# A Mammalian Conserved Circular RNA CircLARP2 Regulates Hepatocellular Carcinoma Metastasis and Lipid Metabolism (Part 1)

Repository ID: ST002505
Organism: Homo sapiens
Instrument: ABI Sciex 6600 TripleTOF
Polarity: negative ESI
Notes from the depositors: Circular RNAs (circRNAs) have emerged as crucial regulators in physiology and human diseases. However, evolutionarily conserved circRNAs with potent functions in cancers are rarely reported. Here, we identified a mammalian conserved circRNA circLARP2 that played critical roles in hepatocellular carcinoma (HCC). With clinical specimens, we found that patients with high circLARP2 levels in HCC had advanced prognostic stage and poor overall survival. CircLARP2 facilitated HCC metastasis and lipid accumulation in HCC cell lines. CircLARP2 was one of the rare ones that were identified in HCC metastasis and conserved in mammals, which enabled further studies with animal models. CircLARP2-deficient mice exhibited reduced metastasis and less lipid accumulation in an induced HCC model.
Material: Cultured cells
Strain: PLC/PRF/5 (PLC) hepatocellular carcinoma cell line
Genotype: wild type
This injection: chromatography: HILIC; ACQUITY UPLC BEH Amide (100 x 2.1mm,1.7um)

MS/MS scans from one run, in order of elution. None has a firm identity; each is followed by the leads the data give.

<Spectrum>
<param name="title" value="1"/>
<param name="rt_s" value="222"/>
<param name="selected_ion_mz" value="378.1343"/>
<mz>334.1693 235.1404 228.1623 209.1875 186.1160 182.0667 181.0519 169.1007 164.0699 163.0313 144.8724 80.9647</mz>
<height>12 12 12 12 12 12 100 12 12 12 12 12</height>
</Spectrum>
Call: Tentative composition C22H20NO5-. This scan alone may not settle the call. Estimated probability 0.72.
Peak formulas, by exact mass: 169.1007: C13H13-

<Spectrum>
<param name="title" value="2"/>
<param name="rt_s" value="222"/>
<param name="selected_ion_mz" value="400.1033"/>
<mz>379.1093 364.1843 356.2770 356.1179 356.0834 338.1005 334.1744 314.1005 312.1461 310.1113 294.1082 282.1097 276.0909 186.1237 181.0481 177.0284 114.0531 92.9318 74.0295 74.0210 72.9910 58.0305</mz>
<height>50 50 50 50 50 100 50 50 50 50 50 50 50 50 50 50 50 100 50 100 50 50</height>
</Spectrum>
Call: Tentative composition C20H18NO8-. This scan alone may not settle the call. Some main peaks are unassigned, so the spectrum may be mixed. The spectrum may be mixed.

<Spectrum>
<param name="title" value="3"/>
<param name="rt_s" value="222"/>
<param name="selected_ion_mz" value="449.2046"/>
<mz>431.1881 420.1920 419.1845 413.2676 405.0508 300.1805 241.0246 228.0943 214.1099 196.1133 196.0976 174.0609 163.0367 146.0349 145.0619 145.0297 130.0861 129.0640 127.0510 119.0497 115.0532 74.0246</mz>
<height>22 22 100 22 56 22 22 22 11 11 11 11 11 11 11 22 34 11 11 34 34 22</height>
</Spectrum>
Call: Low-mass fragments fit 74.0246 C2H4NO2-.

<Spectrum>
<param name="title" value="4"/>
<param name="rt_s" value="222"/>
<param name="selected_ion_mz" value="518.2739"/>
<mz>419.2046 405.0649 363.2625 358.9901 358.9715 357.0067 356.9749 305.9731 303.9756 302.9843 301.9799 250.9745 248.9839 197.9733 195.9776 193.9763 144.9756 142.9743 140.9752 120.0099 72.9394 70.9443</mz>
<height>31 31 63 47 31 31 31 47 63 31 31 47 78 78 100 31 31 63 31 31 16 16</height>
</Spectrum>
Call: Tentative formulas, best first: C21H45NO11P- 0.16.

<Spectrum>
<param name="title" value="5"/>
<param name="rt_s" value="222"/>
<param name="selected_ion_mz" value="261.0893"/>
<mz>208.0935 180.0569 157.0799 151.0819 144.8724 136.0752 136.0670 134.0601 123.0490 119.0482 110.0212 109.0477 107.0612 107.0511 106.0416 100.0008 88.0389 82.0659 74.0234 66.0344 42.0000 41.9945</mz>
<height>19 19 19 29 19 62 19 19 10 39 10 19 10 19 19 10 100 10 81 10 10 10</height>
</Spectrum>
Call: Low-mass fragments fit 107.0511 C7H7O-, 82.0659 C5H8N-, 74.0234 C2H4NO2-.

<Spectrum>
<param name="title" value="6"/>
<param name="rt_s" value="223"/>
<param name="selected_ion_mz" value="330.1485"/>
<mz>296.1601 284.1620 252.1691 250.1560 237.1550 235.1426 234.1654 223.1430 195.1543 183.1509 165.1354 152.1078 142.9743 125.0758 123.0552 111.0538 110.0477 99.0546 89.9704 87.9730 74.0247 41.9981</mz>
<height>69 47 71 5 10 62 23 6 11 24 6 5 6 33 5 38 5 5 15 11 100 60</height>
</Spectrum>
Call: C14H24N3O4S-; most likely C14H25N3O4S as [M-H]-. No structure assigned. Estimated probability 0.76.
Peak formulas, by exact mass: 296.1601: C14H22N3O4- (loss of H2S); 284.1620: C13H22N3O4- (loss of CH2S); 250.1560: C13H20N3O2- (loss of CH4O2S); 183.1509: C10H19N2O-; 152.1078: C9H14NO-; 123.0552: C6H7N2O-; 74.0247: C2H4NO2-; 41.9981: CNO-

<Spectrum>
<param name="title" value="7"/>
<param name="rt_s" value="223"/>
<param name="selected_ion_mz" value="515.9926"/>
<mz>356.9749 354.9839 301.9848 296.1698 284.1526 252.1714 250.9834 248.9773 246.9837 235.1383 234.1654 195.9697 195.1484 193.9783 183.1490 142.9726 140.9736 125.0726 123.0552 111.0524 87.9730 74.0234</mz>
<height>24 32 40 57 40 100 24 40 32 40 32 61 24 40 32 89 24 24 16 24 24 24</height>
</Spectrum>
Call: Low-mass fragments fit 125.0726 C6H9N2O-, 74.0234 C2H4NO2-. The spectrum may be mixed.

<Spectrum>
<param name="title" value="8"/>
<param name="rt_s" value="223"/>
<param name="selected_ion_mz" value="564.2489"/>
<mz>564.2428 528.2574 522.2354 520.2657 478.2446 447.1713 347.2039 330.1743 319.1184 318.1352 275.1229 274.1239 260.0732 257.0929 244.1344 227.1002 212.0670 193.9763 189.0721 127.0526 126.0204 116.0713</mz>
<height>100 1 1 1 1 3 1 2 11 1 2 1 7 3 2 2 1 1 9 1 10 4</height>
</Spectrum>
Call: Mass differences fit C2H2O to 522.2354. Low-mass fragments fit 126.0204 C5H4NO3-, 116.0713 C5H10NO2-.

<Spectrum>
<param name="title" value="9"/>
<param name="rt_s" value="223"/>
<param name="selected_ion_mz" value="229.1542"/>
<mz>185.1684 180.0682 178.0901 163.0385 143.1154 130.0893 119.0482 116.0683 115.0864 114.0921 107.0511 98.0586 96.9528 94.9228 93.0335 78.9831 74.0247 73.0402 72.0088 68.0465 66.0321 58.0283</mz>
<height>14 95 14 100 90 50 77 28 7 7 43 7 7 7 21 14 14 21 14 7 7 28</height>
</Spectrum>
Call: Low-mass fragments fit 115.0864 C5H11N2O-, 74.0247 C2H4NO2-, 73.0402 C2H5N2O-, 72.0088 C2H2NO2-.

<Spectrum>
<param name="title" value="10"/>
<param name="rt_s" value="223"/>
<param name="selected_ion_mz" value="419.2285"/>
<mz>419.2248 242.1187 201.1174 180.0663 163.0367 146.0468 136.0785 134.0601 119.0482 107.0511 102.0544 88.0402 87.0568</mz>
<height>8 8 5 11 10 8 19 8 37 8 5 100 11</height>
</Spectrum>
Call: C21H31N4O5-; most likely C21H32N4O5 as [M-H]-. No structure assigned. Class: Polypeptides. This scan alone may not settle the call. Estimated probability 0.89.
Peak formulas, by exact mass: 419.2248: C21H31N4O5- (precursor); 242.1187: C15H16NO2-; 180.0663: C9H10NO3-; 163.0367: C4H7N2O5-; 146.0468: C5H8NO4-; 134.0601: C8H8NO-; 107.0511: C7H7O-; 88.0402: C3H6NO2-; 87.0568: C3H7N2O-
Ranked candidates for C21H32N4O5 [M-H]-: CC(C)CC(NC(=O)C(Cc1ccccc1)NC(=O)C(C)N)C(=O)NC(C)C(=O)O (in silico) 0.10; CCC(C)C(NC(=O)C(Cc1ccccc1)NC(=O)C(C)N)C(=O)NC(C)C(=O)O (in silico) 0.04; other 0.86

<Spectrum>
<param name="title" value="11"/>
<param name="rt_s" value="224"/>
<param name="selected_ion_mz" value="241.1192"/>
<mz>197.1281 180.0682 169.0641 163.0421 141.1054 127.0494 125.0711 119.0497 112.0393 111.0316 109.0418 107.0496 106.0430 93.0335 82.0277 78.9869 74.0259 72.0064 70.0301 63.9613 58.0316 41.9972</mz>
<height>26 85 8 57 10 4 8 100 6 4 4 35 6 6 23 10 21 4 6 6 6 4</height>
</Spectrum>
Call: C11H17N2O4-; most likely C11H18N2O4 as [M-H]-. No structure assigned.

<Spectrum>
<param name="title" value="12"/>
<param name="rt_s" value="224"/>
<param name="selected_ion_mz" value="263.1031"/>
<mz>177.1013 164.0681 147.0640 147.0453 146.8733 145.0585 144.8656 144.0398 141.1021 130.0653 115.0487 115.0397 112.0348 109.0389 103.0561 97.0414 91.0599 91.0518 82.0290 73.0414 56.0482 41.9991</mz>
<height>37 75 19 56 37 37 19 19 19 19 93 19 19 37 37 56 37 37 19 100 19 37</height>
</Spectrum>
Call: Tentative composition C11H16N2NaO4-. This ion alone may not settle the call. Estimated probability 0.71.
Peak formulas, by exact mass: 177.1013: C8H14N2NaO- (loss of C3H2O3); 164.0681: C7H11NNaO2- (loss of C4H5NO2); 147.0453: C9H7O2-; 145.0585: C3H10N2NaO3-; 141.1021: C7H13N2O-; 130.0653: C9H8N-; 115.0487: C2H8N2NaO2-; 115.0397: C5H7O3-; 109.0389: C3H6N2NaO-; 103.0561: C8H7-; 97.0414: C4H5N2O-; 82.0290: C4H4NO-; 73.0414: C2H5N2O-; 41.9991: CNO-

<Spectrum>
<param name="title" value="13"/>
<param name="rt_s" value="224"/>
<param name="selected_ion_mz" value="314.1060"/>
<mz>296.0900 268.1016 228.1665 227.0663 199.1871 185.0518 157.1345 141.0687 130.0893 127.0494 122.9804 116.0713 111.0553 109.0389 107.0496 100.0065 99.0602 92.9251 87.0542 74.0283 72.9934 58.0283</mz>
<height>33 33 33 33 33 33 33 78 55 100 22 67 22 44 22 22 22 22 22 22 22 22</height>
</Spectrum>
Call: Tentative composition C17H16NO5-. This scan alone may not settle the call. Some main peaks are unassigned, so the spectrum may be mixed.

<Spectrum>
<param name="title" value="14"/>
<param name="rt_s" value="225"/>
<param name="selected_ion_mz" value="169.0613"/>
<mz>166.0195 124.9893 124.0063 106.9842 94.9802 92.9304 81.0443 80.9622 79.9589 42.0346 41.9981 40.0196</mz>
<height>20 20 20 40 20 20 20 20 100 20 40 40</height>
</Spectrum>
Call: Mass differences fit C5H7NO3 to 40.0196. Low-mass fragments fit 42.0346 C2H4N-, 40.0196 C2H2N-.

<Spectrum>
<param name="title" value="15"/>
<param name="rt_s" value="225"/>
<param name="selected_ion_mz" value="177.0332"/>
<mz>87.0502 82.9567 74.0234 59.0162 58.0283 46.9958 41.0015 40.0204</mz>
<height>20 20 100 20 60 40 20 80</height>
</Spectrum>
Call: Low-mass fragments fit 74.0234 C2H4NO2-, 40.0204 C2H2N-.

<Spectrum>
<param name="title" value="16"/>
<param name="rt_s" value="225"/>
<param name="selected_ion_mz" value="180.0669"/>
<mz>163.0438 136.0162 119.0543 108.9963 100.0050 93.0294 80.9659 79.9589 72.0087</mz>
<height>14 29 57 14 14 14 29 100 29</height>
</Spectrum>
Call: Composition C9H10NO3-; not identified further. May be an in-source fragment. Some main peaks are unassigned, so the spectrum may be mixed.

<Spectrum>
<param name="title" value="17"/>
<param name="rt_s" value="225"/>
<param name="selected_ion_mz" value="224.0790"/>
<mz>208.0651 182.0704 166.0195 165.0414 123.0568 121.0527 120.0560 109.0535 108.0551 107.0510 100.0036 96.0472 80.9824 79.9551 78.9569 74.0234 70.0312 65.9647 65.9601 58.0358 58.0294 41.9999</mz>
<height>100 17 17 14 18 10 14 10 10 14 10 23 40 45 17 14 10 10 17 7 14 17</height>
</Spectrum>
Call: Low-mass fragments fit 74.0234 C2H4NO2-, 58.0294 C2H4NO-.

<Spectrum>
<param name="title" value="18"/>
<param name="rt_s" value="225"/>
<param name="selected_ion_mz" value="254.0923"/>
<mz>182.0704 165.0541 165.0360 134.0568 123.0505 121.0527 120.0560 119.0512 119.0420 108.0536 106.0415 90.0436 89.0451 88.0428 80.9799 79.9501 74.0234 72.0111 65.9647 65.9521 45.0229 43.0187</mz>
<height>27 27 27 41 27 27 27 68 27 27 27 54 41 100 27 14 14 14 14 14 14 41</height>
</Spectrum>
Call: Low-mass fragments fit 74.0234 C2H4NO2-, 43.0187 C2H3O-.

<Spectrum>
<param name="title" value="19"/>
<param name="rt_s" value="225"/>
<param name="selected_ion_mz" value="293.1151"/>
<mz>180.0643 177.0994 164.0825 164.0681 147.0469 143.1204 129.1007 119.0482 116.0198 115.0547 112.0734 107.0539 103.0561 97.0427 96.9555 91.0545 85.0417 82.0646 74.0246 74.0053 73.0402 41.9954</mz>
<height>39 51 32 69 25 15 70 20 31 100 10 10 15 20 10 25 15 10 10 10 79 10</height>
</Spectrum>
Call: Tentative composition C14H17N2O5-. Estimated probability 0.51.
Peak formulas, by exact mass: 115.0547: C9H7-; 103.0561: C8H7-; 91.0545: C7H7-; 85.0417: C3H5N2O-; 74.0246: C2H4NO2-; 73.0402: C2H5N2O-
Ranked candidates for C14H18N2O5 [M-H]-: CC(=O)NC(CO)C(=O)NC(Cc1ccccc1)C(=O)O 0.31; other 0.69

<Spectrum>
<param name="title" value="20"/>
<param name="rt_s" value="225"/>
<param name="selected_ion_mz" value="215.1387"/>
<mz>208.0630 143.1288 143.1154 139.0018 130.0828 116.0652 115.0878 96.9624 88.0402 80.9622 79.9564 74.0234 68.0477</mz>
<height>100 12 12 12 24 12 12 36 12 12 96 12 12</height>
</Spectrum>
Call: Tentative composition C10H19N2O3-. This scan alone may not settle the call. Some main peaks are unassigned, so the spectrum may be mixed.

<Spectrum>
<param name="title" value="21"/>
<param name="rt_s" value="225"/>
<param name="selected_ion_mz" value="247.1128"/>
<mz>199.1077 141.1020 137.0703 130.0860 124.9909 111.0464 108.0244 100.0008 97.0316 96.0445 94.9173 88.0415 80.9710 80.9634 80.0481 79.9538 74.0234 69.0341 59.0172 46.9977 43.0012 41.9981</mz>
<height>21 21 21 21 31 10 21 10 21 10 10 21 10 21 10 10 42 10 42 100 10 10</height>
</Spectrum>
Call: Low-mass fragments fit 88.0415 C3H6NO2-, 74.0234 C2H4NO2-.

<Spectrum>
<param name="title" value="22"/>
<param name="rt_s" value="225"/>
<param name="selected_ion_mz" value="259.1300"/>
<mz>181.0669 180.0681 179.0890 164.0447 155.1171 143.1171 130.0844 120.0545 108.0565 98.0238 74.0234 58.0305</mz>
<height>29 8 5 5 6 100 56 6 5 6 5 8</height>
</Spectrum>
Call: C11H19N2O5-; most likely C11H20N2O5 as [M-H]-. No structure assigned.
